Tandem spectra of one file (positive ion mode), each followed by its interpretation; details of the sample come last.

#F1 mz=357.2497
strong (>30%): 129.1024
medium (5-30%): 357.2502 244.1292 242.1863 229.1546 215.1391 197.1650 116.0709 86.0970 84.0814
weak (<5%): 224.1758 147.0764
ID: [M+H]+ of C17H32N4O4; a weak lead is Lys-Leu-Pro, CC(C)CC(NC(=O)C(N)CCCCN)C(=O)N1CCCC1C(=O)O or something close to it. (p = 0.51). Observed at 117 s.
Peak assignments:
- 357.2502 C17H33N4O4+ (precursor)
- 244.1292 C10H18N3O4+
- 242.1863 C12H24N3O2+
- 229.1546 C11H21N2O3+
- 224.1758 C12H22N3O+
- 215.1391 C10H19N2O3+
- 197.1650 C11H21N2O+
- 129.1024 C6H13N2O+
- 116.0709 C5H10NO2+
- 86.0970 C5H12N+
- 84.0814 C5H10N+
Candidates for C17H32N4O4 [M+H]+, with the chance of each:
- Lys-Leu-Pro, CC(C)CC(NC(=O)C(N)CCCCN)C(=O)N1CCCC1C(=O)O, p=0.22
- Lys-Ile-Pro, CCC(C)C(NC(=O)C(N)CCCCN)C(=O)N1CCCC1C(=O)O, p=0.15
- something else, p=0.63

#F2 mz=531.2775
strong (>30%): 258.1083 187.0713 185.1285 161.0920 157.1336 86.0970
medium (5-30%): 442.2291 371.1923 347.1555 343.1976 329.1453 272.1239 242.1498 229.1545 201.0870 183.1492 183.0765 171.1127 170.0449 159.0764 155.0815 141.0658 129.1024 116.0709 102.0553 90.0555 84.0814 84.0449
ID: Fragments with one fitting formula: 171.1127 C8H15N2O2+, 170.0449 C7H8NO4+, 161.0920 C6H13N2O3+, 159.0764 C6H11N2O3+, 157.1336 C8H17N2O+, 155.0815 C7H11N2O2+, 141.0658 C6H9N2O2+, 129.1024 C6H13N2O+, 116.0709 C5H10NO2+, 102.0553 C4H8NO2+, 90.0555 C3H8NO2+, 86.0970 C5H12N+, 84.0814 C5H10N+, 84.0449 C4H6NO+. Often a marker: 86.0970 (leucine or isoleucine immonium), 84.0814 (lysine or pipecolate immonium); isomers are possible. Observed at 139 s.

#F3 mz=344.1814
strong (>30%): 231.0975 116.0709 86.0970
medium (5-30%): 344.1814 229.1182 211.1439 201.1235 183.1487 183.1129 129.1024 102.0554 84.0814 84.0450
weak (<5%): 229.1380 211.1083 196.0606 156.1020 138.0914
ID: [M+H]+ of C15H25N3O6; a weak lead is Leu-Asp-Pro, CC(C)CC(N)C(=O)NC(CC(=O)O)C(=O)N1CCCC1C(=O)O or something close to it. Likely class: Polypeptides. (p = 0.52). Observed at 119 s.
Peak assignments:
- 344.1814 C15H26N3O6+ (precursor)
- 231.0975 C9H15N2O5+
- 229.1182 C10H17N2O4+
- 211.1439 C11H19N2O2+
- 211.1083 C10H15N2O3+
- 201.1235 C9H17N2O3+
- 183.1487 C10H19N2O+
- 183.1129 C9H15N2O2+
- 129.1024 C6H13N2O+
- 116.0709 C5H10NO2+
- 102.0554 C4H8NO2+
- 86.0970 C5H12N+
- 84.0814 C5H10N+
- 84.0450 C4H6NO+
Candidates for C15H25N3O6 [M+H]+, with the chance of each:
- Ile-Asp-Pro, CCC(C)C(N)C(=O)NC(CC(=O)O)C(=O)N1CCCC1C(=O)O, p=0.18
- Leu-Asp-Pro, CC(C)CC(N)C(=O)NC(CC(=O)O)C(=O)N1CCCC1C(=O)O, p=0.17
- something else, p=0.65

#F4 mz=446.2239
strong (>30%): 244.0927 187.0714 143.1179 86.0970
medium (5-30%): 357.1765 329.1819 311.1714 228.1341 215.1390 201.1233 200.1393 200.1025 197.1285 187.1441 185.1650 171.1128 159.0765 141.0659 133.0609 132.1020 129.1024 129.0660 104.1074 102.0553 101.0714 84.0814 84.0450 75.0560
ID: C18H32N5O8+; most likely C18H31N5O8 as [M+H]+. No structure assigned. (p = 0.82). Observed at 133 s.
Peak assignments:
- 357.1765 C15H25N4O6+ (loss of C3H7NO2)
- 329.1819 C14H25N4O5+
- 244.0927 C9H14N3O5+
- 228.1341 C10H18N3O3+
- 215.1390 C10H19N2O3+
- 201.1233 C9H17N2O3+
- 200.1393 C9H18N3O2+
- 200.1025 C8H14N3O3+
- 197.1285 C10H17N2O2+
- 187.1441 C9H19N2O2+
- 187.0714 C7H11N2O4+
- 185.1650 C10H21N2O+
- 171.1128 C8H15N2O2+
- 159.0765 C6H11N2O3+
- 143.1179 C7H15N2O+
- 141.0659 C6H9N2O2+
- 133.0609 C4H9N2O3+
- 132.1020 C6H14NO2+
- 129.1024 C6H13N2O+
- 129.0660 C5H9N2O2+
- 104.1074 C5H14NO+
- 102.0553 C4H8NO2+
- 101.0714 C4H9N2O+
- 86.0970 C5H12N+
- 84.0814 C5H10N+
- 84.0450 C4H6NO+
- 75.0560 C2H7N2O+

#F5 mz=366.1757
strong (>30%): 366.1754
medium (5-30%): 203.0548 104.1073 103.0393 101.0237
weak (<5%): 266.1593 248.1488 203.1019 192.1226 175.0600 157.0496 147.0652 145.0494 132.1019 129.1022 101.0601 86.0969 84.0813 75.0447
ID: Tentative composition C15H28NO9+. (p = 0.73). Observed at 96 s.
Peak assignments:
- 366.1754 C15H28NO9+ (precursor)
- 266.1593 C11H24NO6+
- 248.1488 C11H22NO5+
- 203.0548 C8H11O6+
- 192.1226 C8H18NO4+
- 175.0600 C7H11O5+
- 157.0496 C7H9O4+
- 147.0652 C6H11O4+
- 145.0494 C6H9O4+
- 132.1019 C6H14NO2+
- 104.1073 C5H14NO+
- 103.0393 C4H7O3+
- 101.0601 C5H9O2+
- 101.0237 C4H5O3+
- 86.0969 C5H12N+
- 84.0813 C5H10N+
- 75.0447 C3H7O2+

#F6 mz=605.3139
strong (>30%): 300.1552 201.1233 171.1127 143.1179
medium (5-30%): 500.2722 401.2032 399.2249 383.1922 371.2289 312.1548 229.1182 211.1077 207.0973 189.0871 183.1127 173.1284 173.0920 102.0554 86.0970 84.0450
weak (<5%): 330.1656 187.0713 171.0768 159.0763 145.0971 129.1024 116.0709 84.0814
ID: Fragments with one fitting formula: 173.1284 C8H17N2O2+, 173.0920 C7H13N2O3+, 171.1127 C8H15N2O2+, 143.1179 C7H15N2O+, 102.0554 C4H8NO2+, 86.0970 C5H12N+, 84.0450 C4H6NO+. Often a marker: 86.0970 (leucine or isoleucine immonium); isomers are possible. Tentative formulas, best first: C25H45N6O11+, score 0.44. Observed at 143 s.

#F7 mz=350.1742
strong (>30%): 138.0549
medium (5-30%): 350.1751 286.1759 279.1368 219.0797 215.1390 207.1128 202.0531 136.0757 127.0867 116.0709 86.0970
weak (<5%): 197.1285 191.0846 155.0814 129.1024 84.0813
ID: C14H28N3O5S+; most likely C14H27N3O5S as [M+H]+. No structure assigned. (p = 0.81). Observed at 145 s.
Peak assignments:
- 350.1751 C14H28N3O5S+ (precursor)
- 286.1759 C13H24N3O4+ (loss of CH4OS)
- 279.1368 C11H23N2O4S+ (loss of C3H5NO)
- 219.0797 C8H15N2O3S+
- 215.1390 C10H19N2O3+
- 207.1128 C11H15N2O2+
- 202.0531 C8H12NO3S+
- 191.0846 C7H15N2O2S+
- 138.0549 C7H8NO2+
- 136.0757 C8H10NO+
- 127.0867 C6H11N2O+
- 116.0709 C5H10NO2+
- 86.0970 C5H12N+

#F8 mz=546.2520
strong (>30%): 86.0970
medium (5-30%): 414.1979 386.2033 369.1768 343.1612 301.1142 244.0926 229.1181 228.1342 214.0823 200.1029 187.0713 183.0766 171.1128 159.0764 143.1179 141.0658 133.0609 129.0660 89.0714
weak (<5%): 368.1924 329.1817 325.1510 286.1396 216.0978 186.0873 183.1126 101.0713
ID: Fragments with one fitting formula: 171.1128 C8H15N2O2+, 159.0764 C6H11N2O3+, 143.1179 C7H15N2O+, 141.0658 C6H9N2O2+, 129.0660 C5H9N2O2+, 89.0714 C3H9N2O+, 86.0970 C5H12N+. Observed at 125 s.

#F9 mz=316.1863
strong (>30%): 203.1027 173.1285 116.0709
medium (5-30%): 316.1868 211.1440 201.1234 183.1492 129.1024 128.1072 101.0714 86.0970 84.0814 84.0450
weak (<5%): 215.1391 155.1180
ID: C14H26N3O5+; most likely C14H25N3O5 as [M+H]+. No structure assigned. This scan alone may not settle the call. (p = 0.90). Observed at 101 s.
Peak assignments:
- 316.1868 C14H26N3O5+ (precursor)
- 215.1391 C10H19N2O3+
- 211.1440 C11H19N2O2+
- 203.1027 C8H15N2O4+
- 201.1234 C9H17N2O3+
- 183.1492 C10H19N2O+
- 173.1285 C8H17N2O2+
- 129.1024 C6H13N2O+
- 128.1072 C7H14NO+
- 116.0709 C5H10NO2+
- 101.0714 C4H9N2O+
- 86.0970 C5H12N+
- 84.0814 C5H10N+
- 84.0450 C4H6NO+

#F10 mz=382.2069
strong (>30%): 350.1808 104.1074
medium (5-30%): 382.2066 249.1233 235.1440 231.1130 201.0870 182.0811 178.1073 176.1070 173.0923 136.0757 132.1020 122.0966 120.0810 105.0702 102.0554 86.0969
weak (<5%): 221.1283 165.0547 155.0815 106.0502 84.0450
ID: Mass differences fit CH4O to 350.1808. Tentative formulas, best first: C16H32NO9+, score 0.74. Assuming C16H32NO9+: fragments: 350.1808 C15H28NO8+, 182.0811 C9H12NO3+, 178.1073 C7H16NO4+, 176.1070 C11H14NO+, 105.0702 C8H9+. Observed at 111 s.

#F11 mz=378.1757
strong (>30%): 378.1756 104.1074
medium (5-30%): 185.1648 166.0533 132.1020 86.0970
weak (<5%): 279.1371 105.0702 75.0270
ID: Fragments with one fitting formula: 132.1020 C6H14NO2+, 104.1074 C5H14NO+, 86.0970 C5H12N+. Often a marker: 104.1074 (choline); isomers are possible. Observed at 110 s.

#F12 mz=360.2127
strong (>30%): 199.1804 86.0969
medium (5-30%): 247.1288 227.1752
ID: C16H30N3O6+; most likely C16H29N3O6 as [M+H]+. No structure assigned. (p = 1.00). Observed at 143 s.
Peak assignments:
- 247.1288 C10H19N2O5+
- 227.1752 C12H23N2O2+
- 199.1804 C11H23N2O+
- 86.0969 C5H12N+
Candidates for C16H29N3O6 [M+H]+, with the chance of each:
- Ile-Ile-Asp, CCC(C)C(N)C(=O)NC(C(=O)NC(CC(=O)O)C(=O)O)C(C)CC, p=0.11
- Ile-Leu-Asp, CCC(C)C(N)C(=O)NC(CC(C)C)C(=O)NC(CC(=O)O)C(=O)O, p=0.09
- Leu-Ile-Asp, CCC(C)C(NC(=O)C(N)CC(C)C)C(=O)NC(CC(=O)O)C(=O)O, p=0.08
- Leu-Leu-Asp, CC(C)CC(N)C(=O)NC(CC(C)C)C(=O)NC(CC(=O)O)C(=O)O, p=0.06
- something else, p=0.66

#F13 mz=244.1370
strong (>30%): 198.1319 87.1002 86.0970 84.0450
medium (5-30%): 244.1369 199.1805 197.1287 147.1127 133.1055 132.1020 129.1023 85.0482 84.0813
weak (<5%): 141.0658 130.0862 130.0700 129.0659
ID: C11H19N2O4+; most likely C11H18N2O4 as [M+H]+. No structure assigned. What was isolated is the M+1 isotope of that ion. (p = 0.78). Observed at 110 s.

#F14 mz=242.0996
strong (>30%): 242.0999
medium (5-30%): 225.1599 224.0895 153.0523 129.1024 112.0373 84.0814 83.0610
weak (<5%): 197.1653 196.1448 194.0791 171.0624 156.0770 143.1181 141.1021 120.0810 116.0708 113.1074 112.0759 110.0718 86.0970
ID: The ion is C9H17NNaO5+. (p = 1.00). Observed at 101 s.
Peak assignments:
- 242.0999 C9H17NNaO5+ (precursor)
- 224.0895 C9H15NNaO4+ (loss of H2O)
- 194.0791 C8H13NNaO3+ (loss of CH4O2)
- 171.0624 C6H12NaO4+ (loss of C3H5NO)
- 153.0523 C6H10NaO3+ (loss of C3H7NO2)
- 112.0373 C3H7NNaO2+
- 86.0970 C5H12N+
- 84.0814 C5H10N+

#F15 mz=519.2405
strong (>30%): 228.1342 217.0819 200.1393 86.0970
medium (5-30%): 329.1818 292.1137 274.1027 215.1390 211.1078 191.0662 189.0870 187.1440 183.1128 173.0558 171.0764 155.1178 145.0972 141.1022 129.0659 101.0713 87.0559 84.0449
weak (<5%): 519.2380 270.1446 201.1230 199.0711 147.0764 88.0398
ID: Fragments with one fitting formula: 173.0558 C6H9N2O4+, 171.0764 C7H11N2O3+, 155.1178 C8H15N2O+, 141.1022 C7H13N2O+, 129.0659 C5H9N2O2+, 101.0713 C4H9N2O+, 87.0559 C3H7N2O+, 86.0970 C5H12N+, 84.0449 C4H6NO+. Often a marker: 86.0970 (leucine or isoleucine immonium); isomers are possible. Tentative formulas, best first: C20H35N6O10+, score 0.16. Observed at 97 s.

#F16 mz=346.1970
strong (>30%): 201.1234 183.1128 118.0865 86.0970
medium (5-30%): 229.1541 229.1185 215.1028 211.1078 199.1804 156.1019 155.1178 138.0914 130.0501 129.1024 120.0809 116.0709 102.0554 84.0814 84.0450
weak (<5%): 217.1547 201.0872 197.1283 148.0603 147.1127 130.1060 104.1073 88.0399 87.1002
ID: [M+H]+ of C15H27N3O6; a weak lead is Glu-Val-Val, CC(C)C(NC(=O)C(NC(=O)C(N)CCC(=O)O)C(C)C)C(=O)O or something close to it. (p = 0.56). Observed at 137 s.
Peak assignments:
- 229.1541 C11H21N2O3+
- 229.1185 C10H17N2O4+
- 215.1028 C9H15N2O4+
- 211.1078 C10H15N2O3+
- 201.1234 C9H17N2O3+
- 199.1804 C11H23N2O+
- 183.1128 C9H15N2O2+
- 156.1019 C8H14NO2+
- 155.1178 C8H15N2O+
- 138.0914 C8H12NO+
- 130.0501 C5H8NO3+
- 129.1024 C6H13N2O+
- 120.0809 C8H10N+
- 118.0865 C5H12NO2+
- 116.0709 C5H10NO2+
- 102.0554 C4H8NO2+
- 86.0970 C5H12N+
- 84.0814 C5H10N+
- 84.0450 C4H6NO+
Candidates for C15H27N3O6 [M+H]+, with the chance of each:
- Glu-Val-Val, CC(C)C(NC(=O)C(NC(=O)C(N)CCC(=O)O)C(C)C)C(=O)O, p=0.56
- something else, p=0.44

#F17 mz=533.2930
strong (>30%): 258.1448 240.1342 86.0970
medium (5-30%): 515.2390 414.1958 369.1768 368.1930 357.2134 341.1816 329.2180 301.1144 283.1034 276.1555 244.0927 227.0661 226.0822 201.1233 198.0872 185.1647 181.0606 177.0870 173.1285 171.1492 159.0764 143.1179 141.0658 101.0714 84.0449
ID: C22H41N6O9+; most likely C22H40N6O9 as [M+H]+. No structure assigned. (p = 0.77). Observed at 132 s.
Peak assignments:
- 369.1768 C16H25N4O6+
- 329.2180 C15H29N4O4+
- 301.1144 C11H17N4O6+
- 276.1555 C11H22N3O5+
- 258.1448 C11H20N3O4+
- 244.0927 C9H14N3O5+
- 240.1342 C11H18N3O3+
- 227.0661 C9H11N2O5+
- 226.0822 C9H12N3O4+
- 201.1233 C9H17N2O3+
- 198.0872 C8H12N3O3+
- 185.1647 C10H21N2O+
- 181.0606 C8H9N2O3+
- 177.0870 C6H13N2O4+
- 173.1285 C8H17N2O2+
- 171.1492 C9H19N2O+
- 159.0764 C6H11N2O3+
- 143.1179 C7H15N2O+
- 141.0658 C6H9N2O2+
- 101.0714 C4H9N2O+
- 86.0970 C5H12N+
- 84.0449 C4H6NO+

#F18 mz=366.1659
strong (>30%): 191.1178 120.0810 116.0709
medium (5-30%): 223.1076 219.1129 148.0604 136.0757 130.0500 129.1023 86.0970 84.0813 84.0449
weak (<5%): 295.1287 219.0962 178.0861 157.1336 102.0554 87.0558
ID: [M+H]+ of C17H23N3O6; a weak lead is Ala-Phe-Glu, CC(N)C(=O)NC(Cc1ccccc1)C(=O)NC(CCC(=O)O)C(=O)O or something close to it. (p = 0.51). Observed at 136 s.
Peak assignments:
- 295.1287 C14H19N2O5+ (loss of C3H5NO)
- 223.1076 C11H15N2O3+
- 219.1129 C12H15N2O2+
- 191.1178 C11H15N2O+
- 178.0861 C10H12NO2+
- 157.1336 C8H17N2O+
- 148.0604 C5H10NO4+
- 136.0757 C8H10NO+
- 130.0500 C5H8NO3+
- 129.1023 C6H13N2O+
- 120.0810 C8H10N+
- 116.0709 C5H10NO2+
- 102.0554 C4H8NO2+
- 87.0558 C3H7N2O+
- 86.0970 C5H12N+
- 84.0813 C5H10N+
- 84.0449 C4H6NO+
Candidates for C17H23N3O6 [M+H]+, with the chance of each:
- Ala-Phe-Glu, CC(N)C(=O)NC(Cc1ccccc1)C(=O)NC(CCC(=O)O)C(=O)O, p=0.09
- Phe-Ala-Glu, CC(NC(=O)C(N)Cc1ccccc1)C(=O)NC(CCC(=O)O)C(=O)O, p=0.08
- something else, p=0.83

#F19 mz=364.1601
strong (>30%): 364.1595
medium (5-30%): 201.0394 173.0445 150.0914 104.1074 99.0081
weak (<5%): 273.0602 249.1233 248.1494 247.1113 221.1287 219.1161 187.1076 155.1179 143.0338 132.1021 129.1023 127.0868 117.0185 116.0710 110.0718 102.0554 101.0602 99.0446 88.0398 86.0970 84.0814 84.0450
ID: Fragments with one fitting formula: 173.0445 C7H9O5+, 155.1179 C8H15N2O+, 150.0914 C9H12NO+, 143.0338 C6H7O4+, 132.1021 C6H14NO2+, 129.1023 C6H13N2O+, 117.0185 C4H5O4+, 116.0710 C5H10NO2+, 104.1074 C5H14NO+, 101.0602 C5H9O2+, 99.0446 C5H7O2+, 99.0081 C4H3O3+, 86.0970 C5H12N+, 84.0814 C5H10N+. Often a marker: 104.1074 (choline), 86.0970 (leucine or isoleucine immonium), 84.0814 (lysine or pipecolate immonium); isomers are possible. Observed at 132 s.

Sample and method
Source given for the study: environmental samples
Acquired on: Q Exactive
Setting: sea foam
Method: positive mode
Material: seawater dissolved organic matter
Extract: PPL solid-phase extraction
Dataset: Environmental Metabolomics from California Redtide April/May 2020
Accession: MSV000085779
